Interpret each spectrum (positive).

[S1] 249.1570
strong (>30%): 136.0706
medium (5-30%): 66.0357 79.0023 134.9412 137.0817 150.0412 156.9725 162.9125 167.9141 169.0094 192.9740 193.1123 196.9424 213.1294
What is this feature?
The ion is C12H22N2NaO2+. A better scan would help confirm this. Some main peaks are unassigned, so the spectrum may be mixed. Eluted at 154 s.

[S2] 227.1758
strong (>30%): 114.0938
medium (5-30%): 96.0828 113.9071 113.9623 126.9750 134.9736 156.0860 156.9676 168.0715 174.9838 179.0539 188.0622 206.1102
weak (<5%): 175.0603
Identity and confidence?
The ion is C12H23N2O2+. A better scan would help confirm this. Some main peaks are unassigned, so the spectrum may be mixed. Eluted at 155 s.

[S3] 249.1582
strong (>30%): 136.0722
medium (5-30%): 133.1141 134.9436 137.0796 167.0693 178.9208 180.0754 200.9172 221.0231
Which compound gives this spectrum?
The ion is C12H22N2NaO2+. A better scan would help confirm this. Estimated probability 0.97. Eluted at 156 s.
Fragment ions: 136.0722 C6H11NNaO+

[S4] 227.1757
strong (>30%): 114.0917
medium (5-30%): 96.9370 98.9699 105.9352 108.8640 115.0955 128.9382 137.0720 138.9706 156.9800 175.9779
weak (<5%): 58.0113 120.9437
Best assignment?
The ion is C12H23N2O2+. A better scan would help confirm this. Some main peaks are unassigned, so the spectrum may be mixed. Eluted at 156 s.

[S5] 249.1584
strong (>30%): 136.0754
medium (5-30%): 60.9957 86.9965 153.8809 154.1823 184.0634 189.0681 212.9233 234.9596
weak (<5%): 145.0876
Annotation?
The ion is C12H22N2NaO2+. A better scan would help confirm this. Estimated probability 0.91. Eluted at 157 s.
Fragment ions: 136.0754 C8H10NO+

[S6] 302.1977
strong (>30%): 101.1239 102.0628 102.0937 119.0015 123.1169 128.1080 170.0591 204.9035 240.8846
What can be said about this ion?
The ion is C15H28NO5+. A better scan would help confirm this. Some main peaks are unassigned, so the spectrum may be mixed. Eluted at 164 s.

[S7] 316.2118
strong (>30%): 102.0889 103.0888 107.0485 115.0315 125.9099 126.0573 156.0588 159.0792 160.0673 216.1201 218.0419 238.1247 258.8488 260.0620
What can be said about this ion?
Best ion formula, uncertain: C16H30NO5+. A better scan would help confirm this. Some main peaks are unassigned, so the spectrum may be mixed. Eluted at 171 s.

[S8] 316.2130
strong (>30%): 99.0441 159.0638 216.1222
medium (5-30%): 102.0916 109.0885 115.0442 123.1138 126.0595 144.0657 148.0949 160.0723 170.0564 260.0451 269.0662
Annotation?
Best ion formula, uncertain: C16H30NO5+. A better scan would help confirm this. Estimated probability 0.78. Eluted at 172 s.
Fragment ions: 216.1222 C10H18NO4+; 159.0638 C7H11O4+; 148.0949 C6H14NO3+; 144.0657 C6H10NO3+; 102.0916 C5H12NO+; 99.0441 C5H7O2+
Candidates, with the chance of each: COC(=O)CCC(=O)OCCN1C(C)(C)CC(O)CC1(C)C as [M+H]+ (10%); CCC=CC[N+](C)(CCOC)CCOC(=O)CCC(=O)OC as [M]+ (5%); COC(=O)CCC(=O)OCCN1C(C)(C)CCC(O)C1(C)C as [M+H]+ (3%); something else (82%)

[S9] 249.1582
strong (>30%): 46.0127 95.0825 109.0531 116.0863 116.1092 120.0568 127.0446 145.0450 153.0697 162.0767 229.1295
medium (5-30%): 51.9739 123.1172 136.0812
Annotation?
Best ion formula, uncertain: C14H21N2O2+. A better scan would help confirm this. Some main peaks are unassigned, so the spectrum may be mixed. Eluted at 173 s.

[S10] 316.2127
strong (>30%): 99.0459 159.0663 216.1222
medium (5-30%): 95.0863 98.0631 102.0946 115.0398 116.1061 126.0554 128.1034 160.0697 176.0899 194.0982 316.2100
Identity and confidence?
Likely formula C16H29NO5 ([M+H]+, ion C16H30NO5+). Estimated probability 0.75. Eluted at 174 s.
Fragment ions: 316.2100 precursor; 216.1222 C10H18NO4+; 176.0899 C7H14NO4+; 159.0663 C7H11O4+; 126.0554 C6H8NO2+; 116.1061 C6H14NO+; 115.0398 C5H7O3+; 95.0863 C7H11+
Candidates for C16H29NO5 [M+H]+, with the chance of each: COC(=O)CCC(=O)OCCN1C(C)(C)CC(O)CC1(C)C (44%); C=C(CC(=O)OC)OOCCN1C(C)(C)CC(O)CC1(C)C (5%); something else (51%)

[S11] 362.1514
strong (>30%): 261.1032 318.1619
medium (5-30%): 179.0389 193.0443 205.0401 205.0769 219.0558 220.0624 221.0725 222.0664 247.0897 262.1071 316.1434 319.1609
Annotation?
Likely Levofloxacin, CC1COc2c(N3CCN(C)CC3)c(F)cc3c(=O)c(C(=O)O)cn1c23 (C18H20FN3O4, [M+H]+). Likely class: Quinolines and derivatives. Estimated probability 0.85. Eluted at 188 s.
Fragment ions: 318.1619 C17H21FN3O2+; 316.1434 C17H19FN3O2+; 247.0897 C13H12FN2O2+; 222.0664 C10H9FN3O2+; 221.0725 C11H10FN2O2+; 219.0558 C11H8FN2O2+; 205.0769 C11H10FN2O+; 205.0401 C10H6FN2O2+
Candidates for C18H20FN3O4 [M+H]+, with the chance of each: Levofloxacin, CC1COc2c(N3CCN(C)CC3)c(F)cc3c(=O)c(C(=O)O)cn1c23 (85%); something else (15%)

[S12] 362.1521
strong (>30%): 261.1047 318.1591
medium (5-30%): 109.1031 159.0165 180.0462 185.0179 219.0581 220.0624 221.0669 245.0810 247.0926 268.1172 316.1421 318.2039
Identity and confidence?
Likely Levofloxacin, CC1COc2c(N3CCN(C)CC3)c(F)cc3c(=O)c(C(=O)O)cn1c23 (C18H20FN3O4, [M+H]+). Estimated probability 0.77. Eluted at 189 s.
Fragment ions: 318.1591 C17H21FN3O2+; 316.1421 C17H19FN3O2+; 261.1047 C14H14FN2O2+; 245.0810 C14H13O4+; 180.0462 C9H7FNO2+
Candidates for C18H20FN3O4 [M+H]+, with the chance of each: Levofloxacin, CC1COc2c(N3CCN(C)CC3)c(F)cc3c(=O)c(C(=O)O)cn1c23 (77%); CC1C(C(=O)O)Oc2c(N3CCN(C)CC3)c(F)cc3c(=O)ccn1c23 (7%); CC1COc2c(F)c(N3CCN(C)CC3)cc3c(=O)c(C(=O)O)cn1c23 (3%); something else (13%)

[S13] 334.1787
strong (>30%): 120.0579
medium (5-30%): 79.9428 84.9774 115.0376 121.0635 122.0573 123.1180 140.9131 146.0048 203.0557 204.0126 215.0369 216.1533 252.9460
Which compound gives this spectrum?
The ion is C20H25NNaO2+. This ion alone may not settle the call. Some main peaks are unassigned, so the spectrum may be mixed. Eluted at 192 s.

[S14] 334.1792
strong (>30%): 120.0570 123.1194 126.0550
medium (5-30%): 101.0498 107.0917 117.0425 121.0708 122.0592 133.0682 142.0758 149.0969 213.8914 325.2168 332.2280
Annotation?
The ion is C20H25NNaO2+. This ion alone may not settle the call. Some main peaks are unassigned, so the spectrum may be mixed. Eluted at 195 s.

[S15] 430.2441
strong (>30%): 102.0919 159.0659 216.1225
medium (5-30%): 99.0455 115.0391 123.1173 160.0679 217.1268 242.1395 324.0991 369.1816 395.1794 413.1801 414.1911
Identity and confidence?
Best ion formula, uncertain: C21H36NO8+. Estimated probability 0.60. Eluted at 205 s.
Fragment ions: 242.1395 C12H20NO4+; 216.1225 C10H18NO4+; 159.0659 C7H11O4+; 123.1173 C9H15+; 115.0391 C5H7O3+; 102.0919 C5H12NO+; 99.0455 C5H7O2+

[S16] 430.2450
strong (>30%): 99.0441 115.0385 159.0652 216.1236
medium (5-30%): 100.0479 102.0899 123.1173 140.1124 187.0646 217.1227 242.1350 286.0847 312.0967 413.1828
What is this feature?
Likely COC(=O)CCC(=O)OCCN1C(C)(C)CC(OC(=O)CCC(=O)OC)CC1(C)C (C21H35NO8, [M+H]+). A better scan would help confirm this. Estimated probability 0.72. Eluted at 206 s.
Fragment ions: 217.1227 C14H17O2+; 216.1236 C10H18NO4+; 159.0652 C7H11O4+ (piece *CCOC(=O)CCC(=O)OC); 123.1173 C9H15+; 115.0385 C5H7O3+ (piece *C(=O)CCC(=O)OC); 102.0899 C5H12NO+; 99.0441 C5H7O2+
Candidates for C21H35NO8 [M+H]+, with the chance of each: COC(=O)CCC(=O)OCCN1C(C)(C)CC(OC(=O)CCC(=O)OC)CC1(C)C (72%); something else (28%)

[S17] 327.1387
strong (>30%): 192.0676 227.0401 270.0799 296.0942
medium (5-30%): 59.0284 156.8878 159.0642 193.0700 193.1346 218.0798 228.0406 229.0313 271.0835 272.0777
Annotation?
[M+H]+ of C18H19ClN4; best candidate, uncertain: Clozapine, CN1CCN(C2=Nc3cc(Cl)ccc3Nc3ccccc32)CC1. Likely class: Benzodiazepines. Estimated probability 0.61. Eluted at 214 s.
Fragment ions: 296.0942 C17H15ClN3+; 270.0799 C15H13ClN3+; 159.0642 C8H7N4+
Candidates for C18H19ClN4 [M+H]+, with the chance of each: Clozapine, CN1CCN(C2=Nc3cc(Cl)ccc3Nc3ccccc32)CC1 (61%); CN1CCN(C2=Nc3ccccc3Nc3ccc(Cl)cc32)CC1 (5%); something else (34%)

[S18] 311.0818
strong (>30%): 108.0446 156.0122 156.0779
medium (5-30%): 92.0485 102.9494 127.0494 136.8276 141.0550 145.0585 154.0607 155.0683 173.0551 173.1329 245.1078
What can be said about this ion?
[M+H]+ of C12H14N4O4S; best candidate, uncertain: Sulfadimethoxine, COc1cc(NS(=O)(=O)c2ccc(N)cc2)nc(OC)n1. Likely class: Benzene and substituted derivatives. Estimated probability 0.59. Eluted at 216 s.
Fragment ions: 173.0551 C6H9N2O4+; 156.0122 C6H6NO2S+; 154.0607 C6H8N3O2+; 145.0585 C5H9N2O3+; 141.0550 C7H9O3+; 127.0494 C5H7N2O2+; 108.0446 C6H6NO+; 92.0485 C6H6N+
Candidates for C12H14N4O4S [M+H]+, with the chance of each: Sulfadimethoxine, COc1cc(NS(=O)(=O)c2ccc(N)cc2)nc(OC)n1 (59%); sulphamoprine, COc1cc(OC)nc(NS(=O)(=O)c2ccc(N)cc2)n1 (21%); Sulfadoxine, COc1ncnc(NS(=O)(=O)c2ccc(N)cc2)c1OC (14%); something else (6%)

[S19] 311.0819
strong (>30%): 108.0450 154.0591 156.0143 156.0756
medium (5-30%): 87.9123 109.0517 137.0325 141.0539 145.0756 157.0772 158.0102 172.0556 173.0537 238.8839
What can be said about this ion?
[M+H]+ of C12H14N4O4S; best candidate, uncertain: Sulfadimethoxine, COc1cc(NS(=O)(=O)c2ccc(N)cc2)nc(OC)n1. Likely class: Benzene and substituted derivatives. Estimated probability 0.61. Eluted at 217 s.
Fragment ions: 173.0537 C6H9N2O4+; 156.0756 C6H10N3O2+; 154.0591 C6H8N3O2+; 145.0756 C9H9N2+; 141.0539 C7H9O3+; 137.0325 C6H5N2O2+; 108.0450 C6H6NO+
Candidates for C12H14N4O4S [M+H]+, with the chance of each: Sulfadimethoxine, COc1cc(NS(=O)(=O)c2ccc(N)cc2)nc(OC)n1 (61%); Sulfadoxine, COc1ncnc(NS(=O)(=O)c2ccc(N)cc2)c1OC (16%); sulphamoprine, COc1cc(OC)nc(NS(=O)(=O)c2ccc(N)cc2)n1 (4%); something else (19%)

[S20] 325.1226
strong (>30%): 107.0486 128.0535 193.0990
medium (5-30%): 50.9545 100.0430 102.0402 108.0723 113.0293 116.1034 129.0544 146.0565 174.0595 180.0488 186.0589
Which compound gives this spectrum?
Best ion formula, uncertain: C15H21N2O4S+. Estimated probability 0.58. Eluted at 220 s.
Fragment ions: 193.0990 C7H17N2O2S+; 186.0589 C8H12NO2S+; 180.0488 C9H10NOS+; 174.0595 C7H12NO2S+; 128.0535 C6H10NS+; 107.0486 C7H7O+
Candidates for C15H20N2O4S [M+H]+, with the chance of each: CC1(C)SC(CNC(=O)COc2ccccc2)NC1C(=O)O (38%); something else (62%)

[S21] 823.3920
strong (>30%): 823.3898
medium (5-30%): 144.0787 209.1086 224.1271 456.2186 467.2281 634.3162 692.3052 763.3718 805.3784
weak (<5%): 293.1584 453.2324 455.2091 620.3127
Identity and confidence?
Best ion formula, uncertain: C46H55N4O10+. A better scan would help confirm this. Estimated probability 0.82. Eluted at 220 s.
Fragment ions: 823.3898 precursor; 805.3784 C46H53N4O9+; 763.3718 C44H51N4O8+; 224.1271 C12H18NO3+; 209.1086 C14H13N2+; 144.0787 C10H10N+
Candidates for C46H54N4O10 [M+H]+, with the chance of each: Vinformide, CCC12CN3CCc4c([nH]c5ccccc45)C(C(=O)OC)(c4cc5c(cc4OC)N(C=O)C4C(O)(C(=O)OC)C(OC(C)=O)C6(CC)C=CCN7CCC54C76)CC(C3)C1O2 (15%); CCC1=CN(C=O)CCc2c([nH]c3ccccc23)C(C(=O)OC)(c2cc3c(cc2OC)N(C)C2C(O)(C(=O)OC)C(OC(C)=O)C4(CC)C=CCN5CCC32C54)CC(=O)C1 (3%); CCC1(O)CC2CN(CCc3c([nH]c4ccccc34)C(C(=O)OC)(c3cc4c(cc3OC)N(C=O)C3C(O)(C(=O)OC)C(OC(C)=O)C5(CC)C=CC6C7CC43C5N67)C2)C1 (3%); CCC1(O)CN2CCC34C(=Nc5ccccc53)C(C(=O)OC)(c3cc5c(cc3OC)N(C=O)C3C(O)(C(=O)OC)C(OC(C)=O)C6(CC)C=CCN7CCC53C76)CC(C2)C14 (3%); something else (76%)

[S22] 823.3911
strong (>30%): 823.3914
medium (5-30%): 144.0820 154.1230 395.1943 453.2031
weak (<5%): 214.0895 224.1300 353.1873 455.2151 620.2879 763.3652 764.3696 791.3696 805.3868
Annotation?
Best ion formula, uncertain: C46H55N4O10+. Estimated probability 0.84. Eluted at 222 s.
Fragment ions: 823.3914 precursor; 805.3868 C46H53N4O9+; 791.3696 C45H51N4O9+; 763.3652 C44H51N4O8+; 154.1230 C9H16NO+; 144.0820 C10H10N+
Candidates for C46H54N4O10 [M+H]+, with the chance of each: Vinformide, CCC12CN3CCc4c([nH]c5ccccc45)C(C(=O)OC)(c4cc5c(cc4OC)N(C=O)C4C(O)(C(=O)OC)C(OC(C)=O)C6(CC)C=CCN7CCC54C76)CC(C3)C1O2 (20%); CCC1=CN(C=O)CCc2c([nH]c3ccccc23)C(C(=O)OC)(c2cc3c(cc2OC)N(C)C2C(O)(C(=O)OC)C(OC(C)=O)C4(CC)C=CCN5CCC32C54)CC(=O)C1 (4%); CCC1(O)CC2CN(CCc3c([nH]c4ccccc34)C(C(=O)OC)(c3cc4c(cc3OC)N(C=O)C3C(O)(C(=O)OC)C(OC(C)=O)C5(CC)C=CC6C7CC43C5N67)C2)C1 (4%); CCC1(O)CN2CCC34C(=Nc5ccccc53)C(C(=O)OC)(c3cc5c(cc3OC)N(C=O)C3C(O)(C(=O)OC)C(OC(C)=O)C6(CC)C=CCN7CCC53C76)CC(C2)C14 (3%); something else (69%)

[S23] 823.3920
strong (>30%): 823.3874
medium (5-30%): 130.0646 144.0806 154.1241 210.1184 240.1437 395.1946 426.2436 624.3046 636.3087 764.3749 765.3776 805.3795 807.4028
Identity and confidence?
Best ion formula, uncertain: C46H55N4O10+. A better scan would help confirm this. Estimated probability 0.82. Eluted at 223 s.
Fragment ions: 823.3874 precursor; 805.3795 C46H53N4O9+; 240.1437 C9H22NO6+; 144.0806 C10H10N+; 130.0646 C9H8N+
Candidates for C46H54N4O10 [M+H]+, with the chance of each: Vinformide, CCC12CN3CCc4c([nH]c5ccccc45)C(C(=O)OC)(c4cc5c(cc4OC)N(C=O)C4C(O)(C(=O)OC)C(OC(C)=O)C6(CC)C=CCN7CCC54C76)CC(C3)C1O2 (15%); CCC1=CN(C=O)CCc2c([nH]c3ccccc23)C(C(=O)OC)(c2cc3c(cc2OC)N(C)C2C(O)(C(=O)OC)C(OC(C)=O)C4(CC)C=CCN5CCC32C54)CC(=O)C1 (3%); CCC1(O)CC2CN(CCc3c([nH]c4ccccc34)C(C(=O)OC)(c3cc4c(cc3OC)N(C=O)C3C(O)(C(=O)OC)C(OC(C)=O)C5(CC)C=CC6C7CC43C5N67)C2)C1 (3%); CCC1(O)CN2CCC34C(=Nc5ccccc53)C(C(=O)OC)(c3cc5c(cc3OC)N(C=O)C3C(O)(C(=O)OC)C(OC(C)=O)C6(CC)C=CCN7CCC53C76)CC(C2)C14 (3%); something else (76%)

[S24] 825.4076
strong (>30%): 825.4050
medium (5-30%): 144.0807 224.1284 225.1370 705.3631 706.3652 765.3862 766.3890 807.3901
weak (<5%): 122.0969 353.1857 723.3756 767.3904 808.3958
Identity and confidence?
[M+H]+ of C46H56N4O10; best candidate, uncertain: Vincristine, CCC1(O)CC2CN(CCc3c([nH]c4ccccc34)C(C(=O)OC)(c3cc4c(cc3OC)N(C=O)C3C(O)(C(=O)OC)C(OC(C)=O)C5(CC)C=CCN6CCC43C65)C2)C1. Estimated probability 0.58. Eluted at 224 s.
Fragment ions: 825.4050 precursor; 807.3901 C46H55N4O9+; 765.3862 C44H53N4O8+; 225.1370 C15H17N2+; 224.1284 C12H18NO3+; 144.0807 C10H10N+; 122.0969 C8H12N+
Candidates for C46H56N4O10 [M+H]+, with the chance of each: Vincristine, CCC1(O)CC2CN(CCc3c([nH]c4ccccc34)C(C(=O)OC)(c3cc4c(cc3OC)N(C=O)C3C(O)(C(=O)OC)C(OC(C)=O)C5(CC)C=CCN6CCC43C65)C2)C1 (58%); CCC1(O)CC2CN(CCc3c([nH]c4ccccc34)C(C(=O)OC)(c3cc4c(cc3CO)N(C=O)C3C(O)(C(=O)OC)C(OC(C)=O)C5(CC)C=CCN6CCC43C65)C2)C1 (9%); CCC1(O)CC2CN(CCc3c([nH]c4ccccc34)C(C(=O)OC)(c3ccc4c(c3OC)N(C=O)C3C(O)(C(=O)OC)C(OC(C)=O)C5(CC)C=CCN6CCC43C65)C2)C1 (7%); CCC1(O)CC2CN(CCc3c([nH]c4ccccc34)C(C(=O)OC)(c3cc(OC)cc4c3C35CCN6CC=CC(CC)(C(OC(C)=O)C(O)(OC(C)=O)C3N4C=O)C65)C2)C1 (7%); CCC1C(O)CN2CCc3c([nH]c4ccccc34)C(C(=O)OC)(c3cc4c(cc3OC)N(C=O)C3C(O)(C(=O)OC)C(OC(C)=O)C5(CC)C=CCN6CCC43C65)CC1C2 (5%); something else (14%)

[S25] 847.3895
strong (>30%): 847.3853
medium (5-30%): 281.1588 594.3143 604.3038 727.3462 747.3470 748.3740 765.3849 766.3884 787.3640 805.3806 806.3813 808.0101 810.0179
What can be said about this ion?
The ion is C46H56N4NaO10+. This ion alone may not settle the call. Estimated probability 0.98. Eluted at 225 s.
Fragment ions: 847.3853 precursor; 787.3640 C44H52N4NaO8+

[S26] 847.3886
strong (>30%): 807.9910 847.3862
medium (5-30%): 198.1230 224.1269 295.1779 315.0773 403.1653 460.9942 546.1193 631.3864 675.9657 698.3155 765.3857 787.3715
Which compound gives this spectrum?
Best ion formula, uncertain: C46H56N4NaO10+. Estimated probability 0.55. Eluted at 228 s.
Candidates for C46H56N4O10 [M+Na]+, with the chance of each: Vincristine, CCC1(O)CC2CN(CCc3c([nH]c4ccccc34)C(C(=O)OC)(c3cc4c(cc3OC)N(C=O)C3C(O)(C(=O)OC)C(OC(C)=O)C5(CC)C=CCN6CCC43C65)C2)C1 (30%); something else (70%)

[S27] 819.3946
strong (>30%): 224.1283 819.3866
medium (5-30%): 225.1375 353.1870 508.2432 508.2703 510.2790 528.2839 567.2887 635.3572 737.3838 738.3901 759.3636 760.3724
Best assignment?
Best ion formula, uncertain: C45H56N4NaO9+. Estimated probability 0.58. Eluted at 229 s.
Fragment ions: 819.3866 precursor; 224.1283 C12H18NO3+
Candidates for C45H56N4O9 [M+Na]+, with the chance of each: CCC1(O)CC2CN(CCc3c([nH]c4ccccc34)C(C(=O)OC)(c3cc4c(cc3OC)NC3C(O)(C(=O)OC)C(OC(C)=O)C5(CC)C=CCN6CCC43C65)C2)C1 (29%); CCC12C=CCN3CCC4(c5cc(C6(C(=O)OC)CC7CN(CCc8c6[nH]c6ccccc86)CC(C)(O)C7)c(OC)cc5N(C)C4C(O)(C(=O)OC)C1OC(C)=O)C32 (4%); CCC12C=CCN3CCC4(c5cc(C6(C(=O)OC)CC7CN(CCc8c6[nH]c6ccccc86)CC(C)(O)C7)c(OC)cc5N(C)C4C(O)(OC(C)=O)C1OC(C)=O)C32 (4%); something else (63%)

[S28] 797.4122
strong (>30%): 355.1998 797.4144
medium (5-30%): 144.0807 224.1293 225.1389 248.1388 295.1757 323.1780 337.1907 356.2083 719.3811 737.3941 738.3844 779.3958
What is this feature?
Best ion formula, uncertain: C45H57N4O9+. Estimated probability 0.84. Eluted at 229 s.
Fragment ions: 797.4144 precursor; 779.3958 C45H55N4O8+; 737.3941 C43H53N4O7+; 248.1388 C13H18N3O2+; 225.1389 C15H17N2+; 224.1293 C12H18NO3+; 144.0807 C10H10N+
Candidates for C45H56N4O9 [M+H]+, with the chance of each: CCC1(O)CC2CN(CCc3c([nH]c4ccccc34)C(C(=O)OC)(c3cc4c(cc3OC)NC3C(O)(C(=O)OC)C(OC(C)=O)C5(CC)C=CCN6CCC43C65)C2)C1 (29%); CCC1(O)CC2CN(CCc3c([nH]c4ccccc34)C(C(=O)OC)(c3cc4c(cc3OC)N(C=O)C3C(O)(C(=O)OC)C(OC)C5(CC)C=CCN6CCC43C65)C2)C1 (7%); CCC1(O)CC2CN(CCc3c([nH]c4ccccc34)C(C(=O)OC)(c3cc4c(cc3OC)N(C)C3C(OC(C)=O)(C(=O)O)C(O)C5(CC)C=CCN6CCC43C65)C2)C1 (4%); CCC1(O)CC2CN(CCc3c([nH]c4ccccc34)C(C(=O)OC)(c3cc4c(cc3OC)N(C)C3C(O)(C(=O)O)C(OC(C)=O)C5(CC)C=CCN6CCC43C65)C2)C1 (4%); something else (56%)

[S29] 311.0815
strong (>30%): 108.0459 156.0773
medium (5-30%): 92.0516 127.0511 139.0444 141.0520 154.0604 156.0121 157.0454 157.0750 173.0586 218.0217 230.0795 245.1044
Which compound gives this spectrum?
Likely Sulfadimethoxine, COc1cc(NS(=O)(=O)c2ccc(N)cc2)nc(OC)n1 (C12H14N4O4S, [M+H]+). Likely class: Benzene and substituted derivatives. Estimated probability 0.74. Eluted at 233 s.
Fragment ions: 245.1044 C12H13N4O2+; 218.0217 C6H8N3O4S+ (piece *S(=O)(=O)Nc1cc(OC)nc(OC)n1); 157.0750 C10H9N2+; 156.0773 C6H10N3O2+ (piece *Nc1cc(OC)nc(OC)n1); 156.0121 C6H6NO2S+ (piece *S(=O)(=O)c1ccc(N)cc1); 154.0604 C6H8N3O2+ (piece *Nc1cc(OC)nc(OC)n1); 127.0511 C5H7N2O2+; 92.0516 C3H10NS+
Candidates for C12H14N4O4S [M+H]+, with the chance of each: Sulfadimethoxine, COc1cc(NS(=O)(=O)c2ccc(N)cc2)nc(OC)n1 (74%); sulphamoprine, COc1cc(OC)nc(NS(=O)(=O)c2ccc(N)cc2)n1 (9%); Sulfadoxine, COc1ncnc(NS(=O)(=O)c2ccc(N)cc2)c1OC (5%); something else (12%)

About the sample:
Mass spectrometer: maXis
Preparation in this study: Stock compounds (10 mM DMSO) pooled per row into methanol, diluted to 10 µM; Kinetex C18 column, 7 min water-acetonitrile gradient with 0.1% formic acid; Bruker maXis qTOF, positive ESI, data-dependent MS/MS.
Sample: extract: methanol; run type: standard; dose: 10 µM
Dataset: NIH Pharmacologically Active Library
